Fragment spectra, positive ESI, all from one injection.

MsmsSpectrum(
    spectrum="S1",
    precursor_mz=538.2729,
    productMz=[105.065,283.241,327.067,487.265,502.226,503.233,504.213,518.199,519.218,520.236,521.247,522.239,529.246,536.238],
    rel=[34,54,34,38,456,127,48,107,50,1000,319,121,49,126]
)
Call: Precursor loses NH3 to 521.247, H2O + NH3 to 503.233. Ranked ion formulas (unconfirmed): C30H40N3O4S+ (score 0.15, explains 75%); C24H41N3NaO9+ (score 0.08, explains 72%). RT 278 s.

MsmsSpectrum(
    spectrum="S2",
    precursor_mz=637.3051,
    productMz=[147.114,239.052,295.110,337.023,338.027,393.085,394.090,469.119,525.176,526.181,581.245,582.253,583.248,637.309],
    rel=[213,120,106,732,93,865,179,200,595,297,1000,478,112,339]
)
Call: Best ion formula, uncertain: C33H51O8P2+. RT 454 s.
Chance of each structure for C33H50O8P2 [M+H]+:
0.47 CC(C)(C)c1ccc(OP2(=O)OCC3(CO2)COP(=O)(Oc2ccc(C(C)(C)C)cc2C(C)(C)C)OC3)c(C(C)(C)C)c1
0.53 other
Peak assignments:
393.085 C15H23O8P2+
469.119 C21H27O8P2+
525.176 C25H35O8P2+
581.245 C29H43O8P2+ loss of C4H8
637.309 precursor

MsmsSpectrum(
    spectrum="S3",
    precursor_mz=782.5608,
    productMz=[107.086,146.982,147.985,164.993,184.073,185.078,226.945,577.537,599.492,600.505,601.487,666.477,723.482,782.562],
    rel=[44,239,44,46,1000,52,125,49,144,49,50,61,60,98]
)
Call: The ion is C42H82NNaO8P+. Class: Glycerophospholipids. A better scan would help confirm this. RT 467 s.
Peak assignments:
107.086 C8H11+
146.982 C2H5NaO4P+
577.537 C41H69O+
666.477 C36H70NNaO6P+
782.562 precursor

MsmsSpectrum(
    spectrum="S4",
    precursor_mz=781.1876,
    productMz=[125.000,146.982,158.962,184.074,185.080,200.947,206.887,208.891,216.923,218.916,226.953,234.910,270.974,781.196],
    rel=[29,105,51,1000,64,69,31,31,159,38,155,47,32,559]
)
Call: Likely siloxane background ion. A better scan would help confirm this. RT 541 s.

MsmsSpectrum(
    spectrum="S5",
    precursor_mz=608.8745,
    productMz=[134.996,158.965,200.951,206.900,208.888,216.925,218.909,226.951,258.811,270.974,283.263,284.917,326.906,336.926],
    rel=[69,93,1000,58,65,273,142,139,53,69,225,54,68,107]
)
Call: Likely inorganic or metal-containing ion. RT 552 s.

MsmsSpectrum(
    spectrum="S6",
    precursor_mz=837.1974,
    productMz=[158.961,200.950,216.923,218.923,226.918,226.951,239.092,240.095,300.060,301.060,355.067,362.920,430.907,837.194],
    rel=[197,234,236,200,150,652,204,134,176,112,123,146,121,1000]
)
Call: Best ion formula, uncertain: C42H38NaO17+. Another ion of the same compound would help confirm this. RT 549 s.

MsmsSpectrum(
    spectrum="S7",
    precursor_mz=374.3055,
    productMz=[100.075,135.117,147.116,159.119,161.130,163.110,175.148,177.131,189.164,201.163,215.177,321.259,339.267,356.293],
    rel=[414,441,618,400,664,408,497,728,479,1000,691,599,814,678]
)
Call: Best ion formula, uncertain: C24H40NO2+. RT 305 s.
Chance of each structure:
0.18 CC(CCC(N)=O)C1CCC2C3CC=C4CC(O)CCC4(C)C3CCC12C as [M+H]+
0.05 CC(CCC(N)=O)C1CCC2C3C(O)CC4CC(O)CCC4(C)C3CCC12C as [M+H-H2O]+
0.04 CC(CCC(N)=O)C1CCC2C3CC(O)C4CC(O)CCC4(C)C3CCC12C as [M+H-H2O]+ (in silico)
0.73 other
Peak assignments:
100.075 C5H10NO+
135.117 C10H15+
147.116 C11H15+
163.110 C11H15O+
175.148 C13H19+
189.164 C14H21+
201.163 C15H21+
215.177 C16H23+
321.259 C24H33+ loss of 2 H2O + NH3
339.267 C24H35O+ loss of H2O + NH3
356.293 C24H38NO+ loss of H2O

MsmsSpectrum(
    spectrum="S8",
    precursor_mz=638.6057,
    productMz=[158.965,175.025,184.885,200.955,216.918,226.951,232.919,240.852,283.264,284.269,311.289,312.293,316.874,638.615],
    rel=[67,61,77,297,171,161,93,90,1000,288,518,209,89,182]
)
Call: Best ion formula, uncertain: C40H80NO4+. A better scan would help confirm this. RT 535 s.

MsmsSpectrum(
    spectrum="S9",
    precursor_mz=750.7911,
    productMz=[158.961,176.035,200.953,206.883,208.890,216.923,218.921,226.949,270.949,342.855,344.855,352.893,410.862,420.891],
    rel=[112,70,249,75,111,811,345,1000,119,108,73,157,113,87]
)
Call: Likely salt cluster ion: C9H9O18Cl2Na12+. RT 563 s.

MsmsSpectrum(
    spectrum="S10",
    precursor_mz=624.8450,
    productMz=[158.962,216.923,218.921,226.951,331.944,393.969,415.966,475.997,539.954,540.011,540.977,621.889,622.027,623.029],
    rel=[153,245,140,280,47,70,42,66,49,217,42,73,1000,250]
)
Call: Likely inorganic or metal-containing ion. A better scan would help confirm this. RT 561 s.

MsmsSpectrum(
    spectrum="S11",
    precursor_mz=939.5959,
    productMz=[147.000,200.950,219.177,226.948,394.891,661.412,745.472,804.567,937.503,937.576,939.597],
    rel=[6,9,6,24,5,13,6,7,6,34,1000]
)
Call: Best ion formula, uncertain: C51H88O13P+. A better scan would help confirm this. RT 519 s.

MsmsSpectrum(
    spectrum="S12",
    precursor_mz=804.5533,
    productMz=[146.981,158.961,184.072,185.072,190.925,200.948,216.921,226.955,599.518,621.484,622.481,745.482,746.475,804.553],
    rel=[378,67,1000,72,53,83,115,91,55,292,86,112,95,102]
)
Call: Probably PC 38:7, C46H78NO8P, as [M+H]+. RT 516 s.
Peak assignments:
184.072 C5H15NO4P+
745.482 C43H70O8P+ loss of C3H9N
746.475 C42H69NO8P+ loss of C4H10
804.553 precursor

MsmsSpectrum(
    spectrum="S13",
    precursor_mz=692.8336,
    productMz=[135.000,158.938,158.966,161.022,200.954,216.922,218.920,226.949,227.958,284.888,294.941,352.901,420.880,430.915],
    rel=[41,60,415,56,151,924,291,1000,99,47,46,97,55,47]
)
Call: Likely inorganic or metal-containing ion. RT 586 s.

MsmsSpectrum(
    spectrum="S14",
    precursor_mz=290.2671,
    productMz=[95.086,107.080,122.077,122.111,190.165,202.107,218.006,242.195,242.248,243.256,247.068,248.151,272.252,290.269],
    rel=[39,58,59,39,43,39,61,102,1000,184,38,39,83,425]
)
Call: Best ion formula, uncertain: C16H36NO3+. A better scan would help confirm this. RT 291 s.
Peak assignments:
242.248 C15H32NO+ loss of CH4O2
290.269 precursor

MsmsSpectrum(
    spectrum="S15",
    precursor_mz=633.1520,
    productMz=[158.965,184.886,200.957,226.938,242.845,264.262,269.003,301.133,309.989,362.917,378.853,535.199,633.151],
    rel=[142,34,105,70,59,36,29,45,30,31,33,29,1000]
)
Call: Likely siloxane background ion. A better scan would help confirm this. RT 493 s.

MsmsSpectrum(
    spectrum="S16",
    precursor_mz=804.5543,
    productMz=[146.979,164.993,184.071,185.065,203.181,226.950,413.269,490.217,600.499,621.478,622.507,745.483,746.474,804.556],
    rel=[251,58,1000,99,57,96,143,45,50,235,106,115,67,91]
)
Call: Probably PC 38:7, C46H78NO8P, as [M+H]+. RT 495 s.
Peak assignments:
184.071 C5H15NO4P+
203.181 C15H23+
600.499 C38H66NO4+
745.483 C43H70O8P+ loss of C3H9N
746.474 C42H69NO8P+ loss of C4H10
804.556 precursor

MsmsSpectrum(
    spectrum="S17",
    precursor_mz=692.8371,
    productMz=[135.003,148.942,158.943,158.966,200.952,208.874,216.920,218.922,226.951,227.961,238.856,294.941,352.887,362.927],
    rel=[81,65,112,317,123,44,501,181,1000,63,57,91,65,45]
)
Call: Likely inorganic or metal-containing ion. RT 548 s.

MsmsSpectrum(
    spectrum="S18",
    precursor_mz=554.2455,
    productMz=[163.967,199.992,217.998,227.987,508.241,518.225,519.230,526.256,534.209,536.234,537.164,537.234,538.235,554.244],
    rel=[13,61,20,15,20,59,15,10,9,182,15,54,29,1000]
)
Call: Best ion formula, uncertain: C29H36N3O8+. A better scan would help confirm this. RT 260 s.
Peak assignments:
508.241 C28H34N3O6+ loss of CH2O2
518.225 C29H32N3O6+ loss of 2 H2O
526.256 C28H36N3O7+ loss of CO
536.234 C29H34N3O7+ loss of H2O
554.244 precursor

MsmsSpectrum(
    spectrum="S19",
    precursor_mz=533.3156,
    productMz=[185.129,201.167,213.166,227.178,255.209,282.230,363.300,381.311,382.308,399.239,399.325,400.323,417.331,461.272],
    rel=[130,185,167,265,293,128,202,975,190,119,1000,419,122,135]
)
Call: Tentatively CC(CCCC(C)(O)COS(=O)(=O)O)C1CCC2C3C(O)CC4CC(O)CCC4(C)C3CC(O)C12C or a related isomer (C27H48O8S, [M+H]+). RT 293 s.
Peak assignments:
201.167 C12H25S+
213.166 C13H25S+
227.178 C17H23+
255.209 C19H27+
399.325 C24H47O2S+
461.272 C27H41O4S+ loss of H8O4

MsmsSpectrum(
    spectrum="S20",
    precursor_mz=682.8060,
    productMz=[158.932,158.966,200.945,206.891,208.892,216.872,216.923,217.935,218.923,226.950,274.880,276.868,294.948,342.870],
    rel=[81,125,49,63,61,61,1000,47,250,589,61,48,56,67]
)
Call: Likely inorganic or metal-containing ion. RT 580 s.

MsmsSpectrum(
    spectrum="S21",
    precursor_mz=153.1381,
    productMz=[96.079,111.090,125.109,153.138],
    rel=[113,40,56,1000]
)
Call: The ion is C9H17N2+. A better scan would help confirm this. RT 516 s.

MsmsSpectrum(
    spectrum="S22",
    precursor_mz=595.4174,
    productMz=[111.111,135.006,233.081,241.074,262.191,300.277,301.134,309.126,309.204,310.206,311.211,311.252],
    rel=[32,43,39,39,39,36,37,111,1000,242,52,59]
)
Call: Best ion formula, uncertain: C32H60NaO8+. RT 406 s.

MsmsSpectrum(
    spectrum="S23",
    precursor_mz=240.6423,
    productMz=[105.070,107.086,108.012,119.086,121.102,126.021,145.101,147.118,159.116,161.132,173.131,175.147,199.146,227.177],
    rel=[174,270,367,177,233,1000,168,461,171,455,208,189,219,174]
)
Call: No confident match or formula. RT 262 s.

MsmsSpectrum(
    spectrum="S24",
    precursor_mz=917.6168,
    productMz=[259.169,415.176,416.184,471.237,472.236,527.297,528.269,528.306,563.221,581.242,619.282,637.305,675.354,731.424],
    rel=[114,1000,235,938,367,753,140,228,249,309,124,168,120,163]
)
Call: [M+H]+ of C56H84O10; best candidate, uncertain: CC(C)(C)c1cc(CCC(=O)OCC(CO)(COC(=O)CCc2cc(C(C)(C)C)c(O)c(C(C)(C)C)c2)COC(=O)CCc2cc(C(C)(C)C)c(O)c(C(C)(C)C)c2)cc(C(C)(C)C)c1O. A better scan would help confirm this. RT 520 s.
Chance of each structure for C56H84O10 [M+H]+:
0.68 CC(C)(C)c1cc(CCC(=O)OCC(CO)(COC(=O)CCc2cc(C(C)(C)C)c(O)c(C(C)(C)C)c2)COC(=O)CCc2cc(C(C)(C)C)c(O)c(C(C)(C)C)c2)cc(C(C)(C)C)c1O
0.32 other
Peak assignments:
259.169 C17H23O2+
415.176 C23H27O7+
471.237 C27H35O7+
527.297 C31H43O7+
581.242 C32H37O10+
637.305 C36H45O10+
675.354 C40H51O9+

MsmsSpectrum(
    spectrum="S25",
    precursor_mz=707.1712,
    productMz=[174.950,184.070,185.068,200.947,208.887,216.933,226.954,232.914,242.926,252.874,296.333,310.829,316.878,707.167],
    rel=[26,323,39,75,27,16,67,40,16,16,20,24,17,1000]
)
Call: Likely siloxane background ion. A better scan would help confirm this. RT 517 s.

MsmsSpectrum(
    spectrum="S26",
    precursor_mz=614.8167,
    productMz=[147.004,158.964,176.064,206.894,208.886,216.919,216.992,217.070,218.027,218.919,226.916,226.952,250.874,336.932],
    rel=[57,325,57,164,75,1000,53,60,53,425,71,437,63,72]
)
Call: Likely inorganic or metal-containing ion. RT 563 s.

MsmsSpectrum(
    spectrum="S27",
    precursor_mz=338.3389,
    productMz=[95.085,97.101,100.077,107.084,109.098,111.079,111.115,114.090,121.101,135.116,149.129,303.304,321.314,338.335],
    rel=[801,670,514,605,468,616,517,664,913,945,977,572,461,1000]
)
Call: Precursor loses NH3 to 321.314, H2O + NH3 to 303.304. By mass alone: 111.115 C8H15+, 100.077 C5H10NO+, 97.101 C7H13+, 95.085 C7H11+. RT 498 s.

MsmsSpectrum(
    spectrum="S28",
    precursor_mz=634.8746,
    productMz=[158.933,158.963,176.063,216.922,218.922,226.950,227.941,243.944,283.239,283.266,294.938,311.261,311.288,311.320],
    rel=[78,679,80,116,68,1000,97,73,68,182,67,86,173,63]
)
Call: Likely inorganic or metal-containing ion. RT 577 s.

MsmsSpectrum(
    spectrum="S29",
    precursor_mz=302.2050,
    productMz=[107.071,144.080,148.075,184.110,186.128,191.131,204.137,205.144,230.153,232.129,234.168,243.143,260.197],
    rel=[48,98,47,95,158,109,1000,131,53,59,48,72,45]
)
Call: Ranked ion formulas (unconfirmed): C14H28N3O4+ (score 0.18, explains 88%). RT 371 s.

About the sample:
Source given for the study: animalia
Acquired on: maXis
Preparation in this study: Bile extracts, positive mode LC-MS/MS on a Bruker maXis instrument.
Method: positive mode LC-MS/MS, maXis
Material: bile
Title: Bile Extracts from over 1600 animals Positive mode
